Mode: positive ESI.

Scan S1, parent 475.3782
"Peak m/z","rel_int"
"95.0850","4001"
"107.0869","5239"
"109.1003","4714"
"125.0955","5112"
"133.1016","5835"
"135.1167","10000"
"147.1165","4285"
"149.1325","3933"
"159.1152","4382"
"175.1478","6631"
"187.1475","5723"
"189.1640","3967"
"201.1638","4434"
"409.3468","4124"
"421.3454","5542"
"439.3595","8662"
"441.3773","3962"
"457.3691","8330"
Precursor loses H2O to 457.3691, 3 H2O to 421.3454. Low-mass fragments fit 95.0850 C7H11+. Elutes at 460 s.

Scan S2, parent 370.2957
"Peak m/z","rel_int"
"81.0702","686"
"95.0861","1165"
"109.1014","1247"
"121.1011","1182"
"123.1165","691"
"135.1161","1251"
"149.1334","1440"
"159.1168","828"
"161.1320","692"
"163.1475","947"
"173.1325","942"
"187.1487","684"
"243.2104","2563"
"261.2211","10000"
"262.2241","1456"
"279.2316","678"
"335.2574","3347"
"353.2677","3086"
Ion C21H40NO4+, likely [M+NH4]+ of C21H36O4; structure open. Elutes at 475 s.
Peak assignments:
- 81.0702 C6H9+
- 95.0861 C7H11+
- 109.1014 C8H13+
- 173.1325 C13H17+ loss of C8H23NO4
- 187.1487 C14H19+ loss of C7H21NO4
- 243.2104 C18H27+ loss of C3H13NO4
- 261.2211 C18H29O+ loss of C3H11NO3
- 279.2316 C18H31O2+ loss of C3H9NO2
- 335.2574 C21H35O3+ loss of H2O + NH3
- 353.2677 C21H37O4+ loss of NH3

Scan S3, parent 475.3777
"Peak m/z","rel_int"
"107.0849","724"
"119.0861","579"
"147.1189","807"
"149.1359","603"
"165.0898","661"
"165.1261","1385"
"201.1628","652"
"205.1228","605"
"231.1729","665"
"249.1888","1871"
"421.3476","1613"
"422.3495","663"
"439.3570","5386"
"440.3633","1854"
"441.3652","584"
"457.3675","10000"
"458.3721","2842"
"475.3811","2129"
Ion C30H51O4+, likely [M+H]+ of C30H50O4; structure open. Elutes at 445 s.
Chance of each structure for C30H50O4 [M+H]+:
- Soyasapogenol A, CC1(C)CC2C3=CCC4C5(C)CCC(O)C(C)(CO)C5CCC4(C)C3(C)CCC2(C)C(O)C1O: 0.18
- none of these: 0.82
Peak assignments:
- 107.0849 C8H11+
- 119.0861 C9H11+
- 201.1628 C15H21+
- 205.1228 C13H17O2+
- 421.3476 C30H45O+ loss of 3 H2O
- 439.3570 C30H47O2+ loss of 2 H2O
- 457.3675 C30H49O3+ loss of H2O
- 475.3811 precursor

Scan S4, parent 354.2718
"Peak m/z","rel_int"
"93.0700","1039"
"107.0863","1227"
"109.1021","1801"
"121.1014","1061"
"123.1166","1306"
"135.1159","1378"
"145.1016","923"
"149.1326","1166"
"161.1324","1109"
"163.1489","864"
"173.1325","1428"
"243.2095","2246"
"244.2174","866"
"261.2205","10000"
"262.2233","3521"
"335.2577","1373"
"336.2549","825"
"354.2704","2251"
Low-mass fragments fit 145.1016 C11H13+, 93.0700 C7H9+. Elutes at 472 s.

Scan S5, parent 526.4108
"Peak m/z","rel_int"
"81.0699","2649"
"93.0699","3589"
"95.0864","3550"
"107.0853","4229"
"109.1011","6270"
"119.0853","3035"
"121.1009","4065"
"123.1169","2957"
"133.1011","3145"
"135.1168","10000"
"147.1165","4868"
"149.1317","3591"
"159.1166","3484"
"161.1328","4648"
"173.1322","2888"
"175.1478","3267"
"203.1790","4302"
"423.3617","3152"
Ion C30H56NO6+, likely [M+NH4]+ of C30H52O6; structure open. Elutes at 478 s.
Peak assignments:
- 81.0699 C6H9+
- 93.0699 C7H9+
- 95.0864 C7H11+
- 107.0853 C8H11+
- 109.1011 C8H13+
- 119.0853 C9H11+
- 173.1322 C13H17+

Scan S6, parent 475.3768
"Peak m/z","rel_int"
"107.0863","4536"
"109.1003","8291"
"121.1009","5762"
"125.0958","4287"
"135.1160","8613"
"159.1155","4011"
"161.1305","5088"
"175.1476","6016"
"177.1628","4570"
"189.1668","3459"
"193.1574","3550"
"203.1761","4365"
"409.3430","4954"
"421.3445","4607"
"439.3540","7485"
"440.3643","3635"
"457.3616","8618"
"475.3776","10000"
Composition C30H51O4+; not identified further. This ion alone may not settle the call. Elutes at 459 s.

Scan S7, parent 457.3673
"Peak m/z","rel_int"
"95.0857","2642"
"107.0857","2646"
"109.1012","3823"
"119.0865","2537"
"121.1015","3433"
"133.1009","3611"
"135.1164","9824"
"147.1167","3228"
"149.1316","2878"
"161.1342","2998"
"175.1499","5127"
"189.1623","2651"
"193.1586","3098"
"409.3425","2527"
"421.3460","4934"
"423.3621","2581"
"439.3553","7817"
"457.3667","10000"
Ion C30H49O3+, likely [M+H]+ of C30H48O3; structure open. Elutes at 472 s.
Peak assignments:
- 95.0857 C7H11+
- 107.0857 C8H11+
- 109.1012 C8H13+
- 193.1586 C13H21O+
- 421.3460 C30H45O+ loss of 2 H2O
- 439.3553 C30H47O2+ loss of H2O
- 457.3667 precursor

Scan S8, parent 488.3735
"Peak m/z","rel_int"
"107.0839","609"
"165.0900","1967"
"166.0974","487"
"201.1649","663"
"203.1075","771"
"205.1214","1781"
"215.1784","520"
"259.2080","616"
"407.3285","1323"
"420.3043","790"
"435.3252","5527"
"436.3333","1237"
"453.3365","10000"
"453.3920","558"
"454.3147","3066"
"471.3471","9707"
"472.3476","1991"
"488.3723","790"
Precursor loses NH3 to 471.3471, H2O + NH3 to 453.3365. Elutes at 470 s.

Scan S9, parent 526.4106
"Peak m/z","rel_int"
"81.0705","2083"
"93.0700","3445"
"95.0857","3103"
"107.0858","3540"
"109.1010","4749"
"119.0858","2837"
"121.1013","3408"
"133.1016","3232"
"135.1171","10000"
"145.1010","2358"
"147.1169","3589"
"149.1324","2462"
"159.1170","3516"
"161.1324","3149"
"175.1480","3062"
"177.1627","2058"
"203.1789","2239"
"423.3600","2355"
Ion C30H56NO6+, likely [M+NH4]+ of C30H52O6; structure open. Elutes at 473 s.
Peak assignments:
- 81.0705 C6H9+
- 93.0700 C7H9+
- 95.0857 C7H11+
- 107.0858 C8H11+
- 109.1010 C8H13+
- 119.0858 C9H11+
- 145.1010 C11H13+
- 177.1627 C13H21+

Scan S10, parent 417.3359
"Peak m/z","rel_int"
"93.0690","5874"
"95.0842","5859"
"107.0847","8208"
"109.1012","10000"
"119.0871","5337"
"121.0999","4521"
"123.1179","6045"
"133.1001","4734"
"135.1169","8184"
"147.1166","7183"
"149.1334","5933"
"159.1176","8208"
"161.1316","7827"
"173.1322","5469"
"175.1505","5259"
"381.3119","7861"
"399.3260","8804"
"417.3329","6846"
Precursor loses H2O to 399.3260. Low-mass fragments fit 173.1322 C13H17+, 109.1012 C8H13+. Elutes at 460 s.

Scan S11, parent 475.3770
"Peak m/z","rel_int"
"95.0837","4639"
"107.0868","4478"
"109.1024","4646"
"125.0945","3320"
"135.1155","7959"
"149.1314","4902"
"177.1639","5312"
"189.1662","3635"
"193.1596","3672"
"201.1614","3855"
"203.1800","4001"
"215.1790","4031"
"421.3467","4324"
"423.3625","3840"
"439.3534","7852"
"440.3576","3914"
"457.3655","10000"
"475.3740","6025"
Precursor loses H2O to 457.3655, 3 H2O to 421.3467. Elutes at 465 s.

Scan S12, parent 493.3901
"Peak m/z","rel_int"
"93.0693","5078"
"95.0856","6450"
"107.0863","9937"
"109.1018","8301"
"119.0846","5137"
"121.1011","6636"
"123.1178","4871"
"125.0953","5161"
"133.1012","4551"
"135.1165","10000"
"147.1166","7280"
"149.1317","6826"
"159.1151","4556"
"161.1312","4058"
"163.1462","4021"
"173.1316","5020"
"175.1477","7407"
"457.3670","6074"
Ion C30H53O5+, likely [M+H]+ of C30H52O5; structure open. Class: Prenol lipids. Elutes at 476 s.
Peak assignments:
- 93.0693 C7H9+
- 95.0856 C7H11+
- 107.0863 C8H11+
- 109.1018 C8H13+
- 119.0846 C9H11+
- 125.0953 C8H13O+
- 173.1316 C13H17+
- 457.3670 C30H49O3+ loss of 2 H2O

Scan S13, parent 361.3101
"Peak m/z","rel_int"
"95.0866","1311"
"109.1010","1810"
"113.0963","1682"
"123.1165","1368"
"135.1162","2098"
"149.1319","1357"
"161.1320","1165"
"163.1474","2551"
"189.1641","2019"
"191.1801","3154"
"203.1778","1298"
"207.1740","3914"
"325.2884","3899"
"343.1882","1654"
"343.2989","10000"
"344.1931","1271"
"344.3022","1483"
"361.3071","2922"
Ion C24H41O2+, likely [M+H]+ of C24H40O2; structure open. Elutes at 462 s.
Peak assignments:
- 109.1010 C8H13+
- 113.0963 C7H13O+
- 189.1641 C14H21+ loss of C10H20O2
- 191.1801 C14H23+ loss of C10H18O2
- 207.1740 C14H23O+ loss of C10H18O
- 325.2884 C24H37+ loss of 2 H2O
- 343.2989 C24H39O+ loss of H2O
- 361.3071 precursor

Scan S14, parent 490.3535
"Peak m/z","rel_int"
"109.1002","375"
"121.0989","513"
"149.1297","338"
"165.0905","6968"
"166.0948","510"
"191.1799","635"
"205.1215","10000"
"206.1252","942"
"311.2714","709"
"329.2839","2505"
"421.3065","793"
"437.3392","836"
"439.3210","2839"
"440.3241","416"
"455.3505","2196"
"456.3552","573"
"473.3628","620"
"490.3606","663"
Ion C29H48NO5+, likely [M+NH4]+ of C29H44O5; structure open. Class: Prenol lipids. Elutes at 455 s.
Peak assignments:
- 165.0905 C10H13O2+
- 191.1799 C14H23+
- 205.1215 C13H17O2+
- 329.2839 C23H37O+ loss of C6H11NO4

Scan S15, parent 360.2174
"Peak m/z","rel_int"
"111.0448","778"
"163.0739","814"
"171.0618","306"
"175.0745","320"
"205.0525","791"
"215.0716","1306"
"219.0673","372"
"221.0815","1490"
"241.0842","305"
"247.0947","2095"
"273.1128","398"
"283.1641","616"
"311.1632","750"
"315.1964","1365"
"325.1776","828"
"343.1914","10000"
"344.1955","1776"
Formula candidates: C21H30NO4+ (score 0.58, explains 47%). The first would be C21H26O4 as [M+NH4]+. Assuming C21H30NO4+: peaks explained: 343.1914 C21H27O4+, 315.1964 C20H27O3+, 311.1632 C20H23O3+, 221.0815 C12H13O4+, 111.0448 C6H7O2+. Precursor loses NH3 to 343.1914, CH3NO to 315.1964. Elutes at 450 s.

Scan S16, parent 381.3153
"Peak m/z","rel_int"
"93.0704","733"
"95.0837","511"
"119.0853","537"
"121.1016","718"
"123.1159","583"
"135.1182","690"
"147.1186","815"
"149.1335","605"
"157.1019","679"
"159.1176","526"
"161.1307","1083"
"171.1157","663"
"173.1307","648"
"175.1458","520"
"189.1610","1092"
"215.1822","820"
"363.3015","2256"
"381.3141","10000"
Composition C27H41O+; not identified further. This ion alone may not settle the call. Elutes at 474 s.

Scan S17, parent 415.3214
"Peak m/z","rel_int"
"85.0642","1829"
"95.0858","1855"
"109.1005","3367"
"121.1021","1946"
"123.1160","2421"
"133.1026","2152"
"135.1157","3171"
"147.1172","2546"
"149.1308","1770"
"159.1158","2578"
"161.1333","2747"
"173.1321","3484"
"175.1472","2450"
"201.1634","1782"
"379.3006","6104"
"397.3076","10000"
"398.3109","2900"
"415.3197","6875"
Composition C27H43O3+; not identified further. Class: Steroids and steroid derivatives. Elutes at 465 s.
Peak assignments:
- 85.0642 C5H9O+
- 95.0858 C7H11+
- 109.1005 C8H13+
- 173.1321 C13H17+
- 201.1634 C15H21+
- 379.3006 C27H39O+ loss of 2 H2O
- 415.3197 precursor

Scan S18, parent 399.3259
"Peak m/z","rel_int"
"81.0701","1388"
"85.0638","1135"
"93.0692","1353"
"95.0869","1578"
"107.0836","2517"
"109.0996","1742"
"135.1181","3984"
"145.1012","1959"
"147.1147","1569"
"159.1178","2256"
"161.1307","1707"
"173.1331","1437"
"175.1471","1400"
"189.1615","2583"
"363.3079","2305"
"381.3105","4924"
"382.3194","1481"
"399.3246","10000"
Composition C27H43O2+; not identified further. Elutes at 466 s.

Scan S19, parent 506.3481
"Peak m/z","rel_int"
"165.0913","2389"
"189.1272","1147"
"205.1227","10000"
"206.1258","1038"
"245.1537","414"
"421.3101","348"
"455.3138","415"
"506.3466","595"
Ion C29H48NO6+, likely [M+NH4]+ of C29H44O6; structure open. Class: Prenol lipids. Elutes at 447 s.
Peak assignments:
- 165.0913 C10H13O2+
- 189.1272 C13H17O+
- 205.1227 C13H17O2+
- 245.1537 C16H21O2+
- 506.3466 precursor

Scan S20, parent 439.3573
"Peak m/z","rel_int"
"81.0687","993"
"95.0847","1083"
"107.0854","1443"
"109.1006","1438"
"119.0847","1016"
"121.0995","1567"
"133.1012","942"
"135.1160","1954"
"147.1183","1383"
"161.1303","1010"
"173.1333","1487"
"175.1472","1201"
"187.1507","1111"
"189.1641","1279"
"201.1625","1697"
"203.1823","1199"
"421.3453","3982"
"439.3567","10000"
Composition C30H47O2+; not identified further. Elutes at 478 s.

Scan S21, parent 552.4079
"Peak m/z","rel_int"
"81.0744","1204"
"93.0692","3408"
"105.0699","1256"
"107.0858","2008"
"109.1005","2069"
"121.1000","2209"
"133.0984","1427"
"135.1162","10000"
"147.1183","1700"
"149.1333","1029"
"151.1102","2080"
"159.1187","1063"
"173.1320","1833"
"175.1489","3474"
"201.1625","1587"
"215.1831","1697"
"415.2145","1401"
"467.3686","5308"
Low-mass fragments fit 173.1320 C13H17+, 109.1005 C8H13+, 107.0858 C8H11+, 105.0699 C8H9+, 93.0692 C7H9+. Elutes at 470 s.

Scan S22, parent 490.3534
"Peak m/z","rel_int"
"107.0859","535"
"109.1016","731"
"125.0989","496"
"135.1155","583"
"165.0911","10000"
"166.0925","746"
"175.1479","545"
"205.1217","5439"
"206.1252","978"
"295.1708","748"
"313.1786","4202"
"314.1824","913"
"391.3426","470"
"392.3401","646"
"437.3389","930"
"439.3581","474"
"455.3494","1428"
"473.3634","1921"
Ion C29H48NO5+, likely [M+NH4]+ of C29H44O5; structure open. Elutes at 444 s.
Chance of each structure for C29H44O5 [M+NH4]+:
- COc1cc(C)c(OC)c(CC=C(C)CC(=O)CC2(C)CCCC2(C)C(=O)CCC(C)(C)O)c1: 0.29
- none of these: 0.71
Peak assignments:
- 107.0859 C8H11+
- 109.1016 C8H13+
- 165.0911 C10H13O2+
- 205.1217 C13H17O2+

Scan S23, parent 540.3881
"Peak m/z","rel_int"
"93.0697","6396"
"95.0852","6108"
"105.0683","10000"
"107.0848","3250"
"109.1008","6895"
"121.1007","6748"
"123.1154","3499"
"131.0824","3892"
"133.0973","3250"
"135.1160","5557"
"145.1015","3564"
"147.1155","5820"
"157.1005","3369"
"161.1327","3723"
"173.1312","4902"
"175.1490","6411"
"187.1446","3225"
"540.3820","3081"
Best ion formula, uncertain: C30H54NO7+. Elutes at 457 s.

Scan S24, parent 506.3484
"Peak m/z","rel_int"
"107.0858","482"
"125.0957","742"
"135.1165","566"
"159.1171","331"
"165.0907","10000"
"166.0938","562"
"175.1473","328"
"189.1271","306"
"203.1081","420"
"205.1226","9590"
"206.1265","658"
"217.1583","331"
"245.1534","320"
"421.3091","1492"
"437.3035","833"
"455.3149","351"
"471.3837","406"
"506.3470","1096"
Ion C29H48NO6+, likely [M+NH4]+ of C29H44O6; structure open. Class: Prenol lipids. Elutes at 470 s.
Peak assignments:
- 107.0858 C8H11+
- 125.0957 C8H13O+
- 165.0907 C10H13O2+
- 205.1226 C13H17O2+
- 506.3470 precursor

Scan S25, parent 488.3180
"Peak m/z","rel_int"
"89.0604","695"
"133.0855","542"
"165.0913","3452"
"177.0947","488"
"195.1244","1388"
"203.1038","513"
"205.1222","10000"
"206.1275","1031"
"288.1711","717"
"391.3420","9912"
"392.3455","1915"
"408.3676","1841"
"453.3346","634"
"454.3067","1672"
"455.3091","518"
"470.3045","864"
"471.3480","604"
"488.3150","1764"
Low-mass fragments fit 165.0913 C10H13O2+, 89.0604 C4H9O2+. Elutes at 445 s.

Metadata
Source given for the study: eudicotyledons
Acquired on: Maxis II q-TOF
Preparation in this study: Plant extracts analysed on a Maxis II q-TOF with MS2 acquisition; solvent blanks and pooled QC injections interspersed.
Project: Various plant parts
MassIVE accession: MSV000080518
